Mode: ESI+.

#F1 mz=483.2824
ion at 483.2845, 100 = precursor
ion at 438.2615, 50 = C25H37NNaO4+ (CH3NO lost)
ion at 429.2999, 4
ion at 413.2040, 4 = C21H30N2NaO5+ (C5H10 lost)
ion at 411.2905, 10
ion at 368.1835, 9 = C20H27NNaO4+
ion at 359.1574, 8 = C17H24N2NaO5+
ion at 346.1512, 7
ion at 314.1369, 4 = C16H21NNaO4+
ion at 290.1948, 11
ion at 289.1910, 28 = C17H25N2O2+
ion at 284.1253, 19 = C15H19NNaO3+
ion at 245.1651, 4 = C15H21N2O+
ion at 219.0872, 9 = C10H14NNaO3+•
ion at 218.0797, 7 = C10H13NNaO3+
ion at 188.1422, 7
ion at 176.1067, 21 = C11H14NO+
ion at 173.1331, 4 = C13H17+
ion at 169.1337, 4 = C9H17N2O+
ion at 159.1174, 4 = C12H15+
ion at 158.0969, 9 = C11H12N+
ion at 150.0526, 7 = C6H9NNaO2+
ion at 147.1171, 7 = C11H15+
ion at 145.1013, 10 = C11H13+
ion at 121.1010, 7 = C9H13+
ion at 119.0854, 7 = C9H11+
ion at 109.1013, 10 = C8H13+
ion at 109.0647, 9 = C7H9O+
ion at 107.0854, 5 = C8H11+
ion at 95.0854, 12 = C7H11+
ion at 95.0492, 4 = C6H7O+
ion at 93.0698, 10 = C7H9+
ion at 92.0529, 21
ion at 86.0966, 29 = C5H12N+
ion at 81.0700, 9 = C6H9+
ion at 75.0265, 69
What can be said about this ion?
C26H40N2NaO5+; most likely C26H40N2O5 as [M+Na]+. No structure assigned. Another ion of the same compound would help confirm this. Retention time: 4.7 min.

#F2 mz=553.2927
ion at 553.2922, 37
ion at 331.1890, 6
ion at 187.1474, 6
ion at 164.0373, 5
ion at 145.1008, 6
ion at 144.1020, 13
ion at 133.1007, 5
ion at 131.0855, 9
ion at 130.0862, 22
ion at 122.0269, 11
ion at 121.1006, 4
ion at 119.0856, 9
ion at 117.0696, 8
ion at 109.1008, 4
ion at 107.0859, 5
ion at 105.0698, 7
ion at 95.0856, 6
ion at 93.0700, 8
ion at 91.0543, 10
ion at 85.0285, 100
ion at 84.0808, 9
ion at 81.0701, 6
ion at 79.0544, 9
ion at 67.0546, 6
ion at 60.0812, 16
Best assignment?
By mass alone: 145.1008 C11H13+, 144.1020 C7H14NO2+, 131.0855 C10H11+, 130.0862 C6H12NO2+, 119.0856 C9H11+, 117.0696 C9H9+, 107.0859 C8H11+, 105.0698 C8H9+, 95.0856 C7H11+, 93.0700 C7H9+, 91.0543 C7H7+, 85.0285 C4H5O2+, 84.0808 C5H10N+, 81.0701 C6H9+, 79.0544 C6H7+, 67.0546 C5H7+, 60.0812 C3H10N+. Commonly read as 85.0285 (the acylcarnitine marker), though other structures fit. Candidate ion formulas, none certain: C28H45N2O7S+, score 0.32. Retention time: 4.7 min.

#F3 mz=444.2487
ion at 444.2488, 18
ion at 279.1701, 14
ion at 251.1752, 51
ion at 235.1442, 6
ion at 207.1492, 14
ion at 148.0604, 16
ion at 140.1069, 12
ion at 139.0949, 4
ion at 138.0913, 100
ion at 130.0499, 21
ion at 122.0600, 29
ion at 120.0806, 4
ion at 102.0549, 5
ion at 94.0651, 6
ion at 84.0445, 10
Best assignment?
Candidate ion formulas, none certain: C24H34N3O5+, score 0.76. Top candidate: [M+H]+ of C24H33N3O5. Assuming C24H34N3O5+: peaks explained: 279.1701 C15H23N2O3+, 251.1752 C14H23N2O2+, 235.1442 C13H19N2O2+, 207.1492 C12H19N2O+, 148.0604 C5H10NO4+, 140.1069 C8H14NO+, 138.0913 C8H12NO+, 130.0499 C5H8NO3+, 122.0600 C7H8NO+, 120.0806 C8H10N+, 102.0549 C4H8NO2+, 94.0651 C6H8N+, 84.0445 C4H6NO+. Retention time: 4.7 min.

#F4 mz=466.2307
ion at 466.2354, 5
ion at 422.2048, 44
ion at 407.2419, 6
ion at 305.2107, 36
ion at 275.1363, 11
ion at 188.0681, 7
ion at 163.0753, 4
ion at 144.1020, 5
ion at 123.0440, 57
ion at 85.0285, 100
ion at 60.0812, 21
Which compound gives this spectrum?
By mass alone: 144.1020 C7H14NO2+, 123.0440 C7H7O2+, 85.0285 C4H5O2+, 60.0812 C3H10N+. Commonly read as 85.0285 (the acylcarnitine marker), though other structures fit. Retention time: 4.7 min.

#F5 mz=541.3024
ion at 541.2974, 21 = precursor
ion at 426.2382, 17 = C24H32N3O4+
ion at 279.1702, 46 = C15H23N2O3+
ion at 263.1387, 19 = C14H19N2O3+
ion at 251.1987, 6
ion at 251.1751, 100 = C14H23N2O2+
ion at 235.1448, 5 = C13H19N2O2+
ion at 227.1034, 28 = C10H15N2O4+
ion at 207.1491, 23 = C12H19N2O+
ion at 140.1070, 20 = C8H14NO+
ion at 138.0913, 80 = C8H12NO+
ion at 122.0601, 6 = C7H8NO+
ion at 120.0806, 26 = C8H10N+
ion at 116.0707, 64 = C5H10NO2+
ion at 96.0804, 5 = C6H10N+
ion at 81.0702, 5 = C6H9+
ion at 70.0653, 8 = C4H8N+
What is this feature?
C29H41N4O6+; most likely C29H40N4O6 as [M+H]+. No structure assigned. Retention time: 4.7 min.

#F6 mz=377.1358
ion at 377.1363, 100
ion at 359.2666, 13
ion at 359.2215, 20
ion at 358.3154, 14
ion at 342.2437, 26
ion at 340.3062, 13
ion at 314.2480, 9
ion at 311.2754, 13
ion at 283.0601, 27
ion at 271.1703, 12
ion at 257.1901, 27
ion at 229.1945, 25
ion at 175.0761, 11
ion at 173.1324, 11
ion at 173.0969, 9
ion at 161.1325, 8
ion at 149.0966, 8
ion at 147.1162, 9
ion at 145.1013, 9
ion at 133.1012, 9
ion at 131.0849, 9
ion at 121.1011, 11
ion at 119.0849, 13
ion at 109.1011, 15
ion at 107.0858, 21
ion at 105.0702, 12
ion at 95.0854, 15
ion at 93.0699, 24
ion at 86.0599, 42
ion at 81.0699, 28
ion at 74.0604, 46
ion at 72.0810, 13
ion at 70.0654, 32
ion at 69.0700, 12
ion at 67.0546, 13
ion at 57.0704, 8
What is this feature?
By mass alone: 173.1324 C13H17+, 161.1325 C12H17+, 149.0966 C10H13O+, 147.1162 C11H15+, 145.1013 C11H13+, 133.1012 C10H13+, 121.1011 C9H13+, 119.0849 C9H11+, 109.1011 C8H13+, 107.0858 C8H11+, 105.0702 C8H9+, 95.0854 C7H11+, 93.0699 C7H9+, 86.0599 C4H8NO+, 81.0699 C6H9+, 74.0604 C3H8NO+, 72.0810 C4H10N+, 70.0654 C4H8N+, 69.0700 C5H9+, 67.0546 C5H7+, 57.0704 C4H9+. Commonly read as 70.0654 (proline immonium), though other structures fit. Retention time: 4.8 min.

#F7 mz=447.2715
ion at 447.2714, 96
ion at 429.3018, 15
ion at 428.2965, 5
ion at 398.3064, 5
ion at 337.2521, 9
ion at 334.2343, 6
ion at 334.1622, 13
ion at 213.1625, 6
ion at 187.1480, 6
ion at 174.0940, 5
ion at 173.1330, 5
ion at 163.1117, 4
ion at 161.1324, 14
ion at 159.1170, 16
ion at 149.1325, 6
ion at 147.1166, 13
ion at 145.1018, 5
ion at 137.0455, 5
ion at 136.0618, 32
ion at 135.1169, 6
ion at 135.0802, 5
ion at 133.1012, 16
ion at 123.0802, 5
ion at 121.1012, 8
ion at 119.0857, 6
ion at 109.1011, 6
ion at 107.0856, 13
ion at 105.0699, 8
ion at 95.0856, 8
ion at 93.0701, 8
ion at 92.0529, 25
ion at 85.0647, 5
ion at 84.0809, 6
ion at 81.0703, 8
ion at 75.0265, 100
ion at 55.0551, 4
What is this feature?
By mass alone: 161.1324 C12H17+, 159.1170 C12H15+, 149.1325 C11H17+, 147.1166 C11H15+, 145.1018 C11H13+, 137.0455 C5H5N4O+, 136.0618 C5H6N5+, 135.1169 C10H15+, 133.1012 C10H13+, 123.0802 C8H11O+, 121.1012 C9H13+, 119.0857 C9H11+, 109.1011 C8H13+, 107.0856 C8H11+, 105.0699 C8H9+, 95.0856 C7H11+, 93.0701 C7H9+, 85.0647 C5H9O+, 84.0809 C5H10N+, 81.0703 C6H9+. Commonly read as 136.0618 (protonated adenine), though other structures fit. Retention time: 4.8 min.

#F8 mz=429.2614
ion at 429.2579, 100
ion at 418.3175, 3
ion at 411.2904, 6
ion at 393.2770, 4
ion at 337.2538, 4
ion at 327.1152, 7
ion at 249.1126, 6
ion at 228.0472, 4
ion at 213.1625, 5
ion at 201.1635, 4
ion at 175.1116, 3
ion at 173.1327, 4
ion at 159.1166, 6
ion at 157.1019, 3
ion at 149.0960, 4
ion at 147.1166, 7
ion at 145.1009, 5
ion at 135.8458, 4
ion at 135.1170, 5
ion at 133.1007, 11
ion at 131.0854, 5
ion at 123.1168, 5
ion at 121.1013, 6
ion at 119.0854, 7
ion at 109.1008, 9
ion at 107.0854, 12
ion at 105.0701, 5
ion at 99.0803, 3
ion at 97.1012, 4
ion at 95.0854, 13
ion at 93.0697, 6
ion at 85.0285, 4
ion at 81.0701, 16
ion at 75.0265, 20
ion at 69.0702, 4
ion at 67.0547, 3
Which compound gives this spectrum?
By mass alone: 173.1327 C13H17+, 159.1166 C12H15+, 149.0960 C10H13O+, 147.1166 C11H15+, 145.1009 C11H13+, 135.1170 C10H15+, 133.1007 C10H13+, 131.0854 C10H11+, 123.1168 C9H15+, 121.1013 C9H13+, 119.0854 C9H11+, 109.1008 C8H13+, 107.0854 C8H11+, 105.0701 C8H9+, 99.0803 C6H11O+, 97.1012 C7H13+, 95.0854 C7H11+, 93.0697 C7H9+, 85.0285 C4H5O2+, 81.0701 C6H9+, 69.0702 C5H9+, 67.0547 C5H7+. Candidate ion formulas, none certain: C30H37S+, score 0.15. Retention time: 4.8 min.

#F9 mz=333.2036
ion at 333.2022, 100 = precursor
ion at 315.2772, 7
ion at 315.1930, 57 = C18H28NaO3+ (H2O lost)
ion at 298.2730, 6
ion at 297.1821, 9
ion at 211.9394, 7
ion at 203.1443, 6
ion at 176.1066, 5
ion at 162.0548, 33
ion at 156.0653, 6
ion at 149.0966, 5 = C10H13O+
ion at 135.1164, 7 = C10H15+
ion at 133.1023, 5
ion at 133.0646, 5 = C9H9O+
ion at 131.0854, 7 = C10H11+
ion at 127.0391, 6 = C6H7O3+
ion at 119.0859, 8 = C9H11+
ion at 117.0694, 6 = C9H9+
ion at 109.1007, 10 = C8H13+
ion at 107.0481, 5
ion at 105.0699, 8 = C8H9+
ion at 99.0805, 6 = C6H11O+
ion at 97.0647, 6 = C6H9O+
ion at 95.0856, 8 = C7H11+
ion at 95.0493, 5 = C6H7O+
ion at 93.0696, 9 = C7H9+
ion at 81.0699, 10 = C6H9+
ion at 79.0545, 7 = C6H7+
ion at 71.0858, 4 = C5H11+
ion at 69.0703, 7 = C5H9+
ion at 69.0336, 5 = C4H5O+
ion at 67.0546, 5 = C5H7+
ion at 63.9931, 4
ion at 60.0448, 39
Best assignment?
Tentative composition C18H30NaO4+. Retention time: 4.8 min.

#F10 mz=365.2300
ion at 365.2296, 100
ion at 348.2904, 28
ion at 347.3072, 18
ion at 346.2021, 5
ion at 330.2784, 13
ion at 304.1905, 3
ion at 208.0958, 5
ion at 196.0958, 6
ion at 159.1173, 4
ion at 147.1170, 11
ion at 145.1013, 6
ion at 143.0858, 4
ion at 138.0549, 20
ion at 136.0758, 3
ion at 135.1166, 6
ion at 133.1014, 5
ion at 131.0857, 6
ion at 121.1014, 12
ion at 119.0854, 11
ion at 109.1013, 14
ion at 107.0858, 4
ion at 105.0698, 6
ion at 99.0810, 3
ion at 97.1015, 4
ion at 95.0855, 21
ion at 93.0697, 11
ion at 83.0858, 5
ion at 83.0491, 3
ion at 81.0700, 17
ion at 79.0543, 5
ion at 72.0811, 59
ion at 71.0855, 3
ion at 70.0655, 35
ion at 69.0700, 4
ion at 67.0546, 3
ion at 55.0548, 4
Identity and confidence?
By mass alone: 159.1173 C12H15+, 147.1170 C11H15+, 145.1013 C11H13+, 143.0858 C11H11+, 138.0549 C7H8NO2+, 136.0758 C8H10NO+, 135.1166 C10H15+, 133.1014 C10H13+, 131.0857 C10H11+, 121.1014 C9H13+, 119.0854 C9H11+, 109.1013 C8H13+, 107.0858 C8H11+, 105.0698 C8H9+, 97.1015 C7H13+, 95.0855 C7H11+, 93.0697 C7H9+, 83.0858 C6H11+, 81.0700 C6H9+, 79.0543 C6H7+, 72.0811 C4H10N+, 71.0855 C5H11+, 70.0655 C4H8N+, 69.0700 C5H9+, 67.0546 C5H7+, 55.0548 C4H7+. Commonly read as 70.0655 (proline immonium), though other structures fit. Retention time: 4.8 min.

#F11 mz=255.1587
ion at 255.1585, 5 = precursor
ion at 232.1217, 4
ion at 223.1166, 8
ion at 196.1411, 4
ion at 195.1379, 100 = C12H19O2+ (C2H4O2 lost)
ion at 193.1586, 5 = C13H21O+ (CH2O3 lost)
ion at 191.1429, 5 = C13H19O+ (CH2O2 + H2O lost)
ion at 167.1429, 9 = C11H19O+ (C3H4O3 lost)
ion at 151.1484, 11 = C11H19+
ion at 149.1326, 12 = C11H17+
ion at 139.0753, 15 = C8H11O2+
ion at 137.0961, 8 = C9H13O+
ion at 135.0803, 5 = C9H11O+
ion at 125.0959, 4 = C8H13O+
ion at 111.0804, 4 = C7H11O+
ion at 109.1012, 19 = C8H13+
ion at 95.0856, 7 = C7H11+
ion at 57.0704, 10 = C4H9+
What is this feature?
C14H23O4+; most likely C14H22O4 as [M+H]+. No structure assigned. Retention time: 4.8 min.

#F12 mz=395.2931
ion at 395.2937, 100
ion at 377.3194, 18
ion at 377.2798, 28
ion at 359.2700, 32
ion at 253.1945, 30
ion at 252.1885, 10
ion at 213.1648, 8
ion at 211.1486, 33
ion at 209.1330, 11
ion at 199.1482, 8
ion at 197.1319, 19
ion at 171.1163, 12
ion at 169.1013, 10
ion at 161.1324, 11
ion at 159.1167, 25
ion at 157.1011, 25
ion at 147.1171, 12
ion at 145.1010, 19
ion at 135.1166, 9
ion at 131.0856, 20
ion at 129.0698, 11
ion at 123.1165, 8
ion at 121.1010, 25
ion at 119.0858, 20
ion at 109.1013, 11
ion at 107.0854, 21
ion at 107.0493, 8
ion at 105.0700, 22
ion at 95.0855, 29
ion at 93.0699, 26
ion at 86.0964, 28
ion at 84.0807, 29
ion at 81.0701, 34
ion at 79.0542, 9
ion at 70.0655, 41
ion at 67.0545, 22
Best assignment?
By mass alone: 171.1163 C13H15+, 169.1013 C13H13+, 161.1324 C12H17+, 159.1167 C12H15+, 157.1011 C12H13+, 147.1171 C11H15+, 145.1010 C11H13+, 135.1166 C10H15+, 131.0856 C10H11+, 129.0698 C10H9+, 123.1165 C9H15+, 121.1010 C9H13+, 119.0858 C9H11+, 109.1013 C8H13+, 107.0854 C8H11+, 107.0493 C7H7O+, 105.0700 C8H9+, 95.0855 C7H11+, 93.0699 C7H9+, 86.0964 C5H12N+, 84.0807 C5H10N+, 81.0701 C6H9+, 79.0542 C6H7+, 70.0655 C4H8N+, 67.0545 C5H7+. Commonly read as 86.0964 (leucine or isoleucine immonium), 84.0807 (lysine or pipecolate immonium), 70.0655 (proline immonium), though other structures fit. Retention time: 4.8 min.

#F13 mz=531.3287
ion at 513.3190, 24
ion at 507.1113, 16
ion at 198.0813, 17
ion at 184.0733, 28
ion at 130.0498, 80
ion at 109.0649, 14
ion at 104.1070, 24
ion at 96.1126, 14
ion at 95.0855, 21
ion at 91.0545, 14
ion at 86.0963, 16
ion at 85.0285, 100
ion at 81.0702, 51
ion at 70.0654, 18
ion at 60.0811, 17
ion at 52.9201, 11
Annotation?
Losses from the precursor: H2O to 513.3190. By mass alone: 130.0498 C5H8NO3+, 109.0649 C7H9O+, 104.1070 C5H14NO+, 95.0855 C7H11+, 91.0545 C7H7+, 86.0963 C5H12N+, 85.0285 C4H5O2+, 81.0702 C6H9+, 70.0654 C4H8N+, 60.0811 C3H10N+. Commonly read as 104.1070 (choline), 85.0285 (the acylcarnitine marker), 70.0654 (proline immonium), though other structures fit. Retention time: 4.8 min.

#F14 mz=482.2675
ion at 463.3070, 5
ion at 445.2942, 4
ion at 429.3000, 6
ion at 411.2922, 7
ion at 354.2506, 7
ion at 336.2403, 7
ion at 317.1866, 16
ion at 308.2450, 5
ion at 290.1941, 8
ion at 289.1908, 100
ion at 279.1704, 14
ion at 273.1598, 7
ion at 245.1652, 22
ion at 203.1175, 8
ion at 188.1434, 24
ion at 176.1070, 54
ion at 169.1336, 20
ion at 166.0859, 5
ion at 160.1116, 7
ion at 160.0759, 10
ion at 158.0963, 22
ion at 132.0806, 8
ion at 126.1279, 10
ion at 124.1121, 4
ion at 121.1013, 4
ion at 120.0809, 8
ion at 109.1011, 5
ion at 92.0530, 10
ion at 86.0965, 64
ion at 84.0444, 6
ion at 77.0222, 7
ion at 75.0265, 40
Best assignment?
Candidate ion formulas, none certain: C24H40N3O5S+, score 0.55. Top candidate: [M+H]+ of C24H39N3O5S. Assuming C24H40N3O5S+: fragments: 317.1866 C18H25N2O3+, 289.1908 C17H25N2O2+, 279.1704 C15H23N2O3+, 273.1598 C16H21N2O2+, 245.1652 C15H21N2O+, 203.1175 C12H15N2O+, 188.1434 C13H18N+, 176.1070 C11H14NO+, 169.1336 C9H17N2O+, 166.0859 C9H12NO2+, 160.1116 C11H14N+, 160.0759 C10H10NO+, 158.0963 C11H12N+, 132.0806 C9H10N+, 126.1279 C8H16N+, 124.1121 C8H14N+, 121.1013 C9H13+, 120.0809 C8H10N+, 109.1011 C8H13+, 92.0530 C3H10NS+, 86.0965 C5H12N+, 84.0444 C4H6NO+, 75.0265 C3H7S+. Retention time: 4.8 min.

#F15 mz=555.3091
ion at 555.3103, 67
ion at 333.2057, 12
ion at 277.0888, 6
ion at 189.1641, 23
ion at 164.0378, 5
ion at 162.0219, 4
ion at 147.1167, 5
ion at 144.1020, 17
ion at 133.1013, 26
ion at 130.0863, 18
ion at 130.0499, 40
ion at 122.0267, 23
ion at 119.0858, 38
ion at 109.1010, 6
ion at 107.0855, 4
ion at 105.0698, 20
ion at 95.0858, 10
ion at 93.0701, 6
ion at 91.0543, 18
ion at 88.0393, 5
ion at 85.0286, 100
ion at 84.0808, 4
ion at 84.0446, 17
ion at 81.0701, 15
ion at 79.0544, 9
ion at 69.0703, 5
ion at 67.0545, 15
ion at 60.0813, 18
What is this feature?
Candidate ion formulas, none certain: C28H47N2O7S+, score 0.61. Assuming C28H47N2O7S+: fragments: 333.2057 C20H29O4+, 277.0888 C15H17O3S+, 189.1641 C14H21+, 164.0378 C5H10NO3S+, 162.0219 C5H8NO3S+, 147.1167 C11H15+, 144.1020 C7H14NO2+, 133.1013 C10H13+, 130.0863 C6H12NO2+, 130.0499 C5H8NO3+, 122.0267 C3H8NO2S+, 119.0858 C9H11+, 109.1010 C8H13+, 107.0855 C8H11+, 105.0698 C8H9+, 95.0858 C7H11+, 93.0701 C7H9+, 91.0543 C7H7+, 88.0393 C3H6NO2+, 85.0286 C4H5O2+, 84.0808 C5H10N+, 84.0446 C4H6NO+, 81.0701 C6H9+, 79.0544 C6H7+, 69.0703 C5H9+, 67.0545 C5H7+, 60.0813 C3H10N+. Retention time: 4.8 min.

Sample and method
Organism: Homo sapiens
Acquired on: Q Exactive
Study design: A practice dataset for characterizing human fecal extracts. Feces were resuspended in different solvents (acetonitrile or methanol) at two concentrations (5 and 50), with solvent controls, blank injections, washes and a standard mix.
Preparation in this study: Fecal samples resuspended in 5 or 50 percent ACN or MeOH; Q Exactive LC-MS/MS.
Sample: extract: 50% methanol; material: feces
Study: Fecal characterization test dataset
Keywords: feces
